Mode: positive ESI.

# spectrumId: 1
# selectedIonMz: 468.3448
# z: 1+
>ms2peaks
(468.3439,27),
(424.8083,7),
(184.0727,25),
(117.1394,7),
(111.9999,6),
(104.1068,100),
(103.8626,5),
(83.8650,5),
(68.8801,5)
Ion C23H51NO6P+, likely [M+H]+ of C23H50NO6P; structure open. Confidence 0.82. RT = 6.1 min.
Peak formulas, by exact mass: m/z 104.1068 C5H14NO+; m/z 184.0727 C5H15NO4P+; m/z 468.3439 C23H51NO6P+ (precursor)
Possible structures for C23H50NO6P [M+H]+ (probability): PC(O-14:0/O-1:0), CCCCCCCCCCCCCCOCC(COP(=O)([O-])OCC[N+](C)(C)C)OC 0.16; other 0.84

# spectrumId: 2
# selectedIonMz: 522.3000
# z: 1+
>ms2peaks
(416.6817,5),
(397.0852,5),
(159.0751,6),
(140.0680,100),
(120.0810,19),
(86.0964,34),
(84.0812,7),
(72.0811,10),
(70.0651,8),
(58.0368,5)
By mass alone: 120.0810 C8H10N+, 86.0964 C5H12N+, 84.0812 C5H10N+, 72.0811 C4H10N+, 70.0651 C4H8N+. Formula: undetermined. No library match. RT = 3.0 min

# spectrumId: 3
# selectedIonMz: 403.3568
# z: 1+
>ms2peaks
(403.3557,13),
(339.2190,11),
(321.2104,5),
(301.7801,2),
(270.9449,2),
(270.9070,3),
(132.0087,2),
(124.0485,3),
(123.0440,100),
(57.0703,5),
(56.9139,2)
By mass alone: 123.0440 C7H7O2+, 57.0703 C4H9+. Formula: undetermined. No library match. RT = 8.3 min

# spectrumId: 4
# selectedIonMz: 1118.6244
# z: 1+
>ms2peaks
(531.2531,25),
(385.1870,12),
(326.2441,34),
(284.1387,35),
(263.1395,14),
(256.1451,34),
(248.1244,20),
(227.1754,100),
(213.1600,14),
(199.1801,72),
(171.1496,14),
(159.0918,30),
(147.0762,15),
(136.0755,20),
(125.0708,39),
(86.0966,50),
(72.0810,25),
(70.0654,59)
Ion C56H84N11O13+, likely [M+H]+ of C56H83N11O13; structure open. Confidence 0.74. RT = 3.9 min.
Peak formulas, by exact mass: m/z 70.0654 C4H8N+; m/z 72.0810 C4H10N+; m/z 86.0966 C5H12N+; m/z 125.0708 C6H9N2O+; m/z 136.0755 C8H10NO+; m/z 147.0762 C5H11N2O3+; m/z 159.0918 C10H11N2+; m/z 171.1496 C9H19N2O+; m/z 199.1801 C11H23N2O+; m/z 213.1600 C11H21N2O2+; m/z 227.1754 C12H23N2O2+; m/z 256.1451 C15H18N3O+; m/z 263.1395 C14H19N2O3+; m/z 284.1387 C16H18N3O2+; m/z 326.2441 C17H32N3O3+
Possible structures for C56H83N11O13 [M+H]+ (probability): CC(C)CC(N)C(=O)NC(CC(C)C)C(=O)NC(C(=O)NC(C(=O)NC(Cc1ccc(O)cc1)C(=O)N1CCCC1C(=O)NC(Cc1c[nH]c2ccccc12)C(=O)NC(C(=O)NC(CCC(N)=O)C(=O)O)C(C)O)C(C)C)C(C)C (in silico) 0.16; other 0.84

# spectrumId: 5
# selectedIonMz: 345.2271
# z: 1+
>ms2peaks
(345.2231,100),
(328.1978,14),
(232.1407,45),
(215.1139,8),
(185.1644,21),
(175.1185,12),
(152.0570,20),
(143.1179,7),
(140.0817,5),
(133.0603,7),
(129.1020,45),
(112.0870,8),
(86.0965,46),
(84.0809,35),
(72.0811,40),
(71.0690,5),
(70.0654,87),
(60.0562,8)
Ion C14H29N6O4+, likely [M+H]+ of C14H28N6O4; structure open. Confidence 0.71. RT = 0.5 min.
Peak formulas, by exact mass: m/z 70.0654 C4H8N+; m/z 72.0811 C4H10N+; m/z 84.0809 C5H10N+; m/z 86.0965 C5H12N+; m/z 112.0870 C5H10N3+; m/z 129.1020 C6H13N2O+; m/z 133.0603 C4H9N2O3+; m/z 140.0817 C6H10N3O+; m/z 143.1179 C7H15N2O+; m/z 152.0570 C5H6N5O+; m/z 175.1185 C6H15N4O2+; m/z 185.1644 C10H21N2O+; m/z 215.1139 C8H15N4O3+; m/z 232.1407 C8H18N5O3+; m/z 328.1978 C14H26N5O4+; m/z 345.2231 C14H29N6O4+ (precursor)

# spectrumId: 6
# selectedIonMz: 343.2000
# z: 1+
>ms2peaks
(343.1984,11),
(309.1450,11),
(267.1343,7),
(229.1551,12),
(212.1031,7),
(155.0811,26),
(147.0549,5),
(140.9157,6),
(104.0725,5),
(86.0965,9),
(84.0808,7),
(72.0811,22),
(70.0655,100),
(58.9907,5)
By mass alone: 86.0965 C5H12N+, 84.0808 C5H10N+, 72.0811 C4H10N+, 70.0655 C4H8N+. Tentative formulas, best first: C20H27N2O3+ (score 0.23, explains 67%). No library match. RT = 1.3 min

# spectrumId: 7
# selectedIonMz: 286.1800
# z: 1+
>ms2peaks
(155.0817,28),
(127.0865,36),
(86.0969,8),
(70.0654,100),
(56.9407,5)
By mass alone: 86.0969 C5H12N+, 70.0654 C4H8N+. Formula: undetermined. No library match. RT = 1.3 min

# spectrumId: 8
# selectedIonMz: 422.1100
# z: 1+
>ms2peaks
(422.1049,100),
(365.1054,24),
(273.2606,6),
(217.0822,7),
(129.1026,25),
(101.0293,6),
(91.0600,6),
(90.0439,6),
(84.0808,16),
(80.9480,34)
By mass alone: 129.1026 C6H13N2O+, 84.0808 C5H10N+. Formula: undetermined. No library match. RT = 0.3 min

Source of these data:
Sample origin: Rattus norvegicus
Acquired on: Q Exactive
Study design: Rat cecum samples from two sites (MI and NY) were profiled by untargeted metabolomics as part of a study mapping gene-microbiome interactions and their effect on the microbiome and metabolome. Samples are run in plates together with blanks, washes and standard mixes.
Material: cecum
Setting: site NY
Extract: 50% MeOH
Method: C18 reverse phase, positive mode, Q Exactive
Study: CMI - SEED - Cecum Metabolomics
Accession: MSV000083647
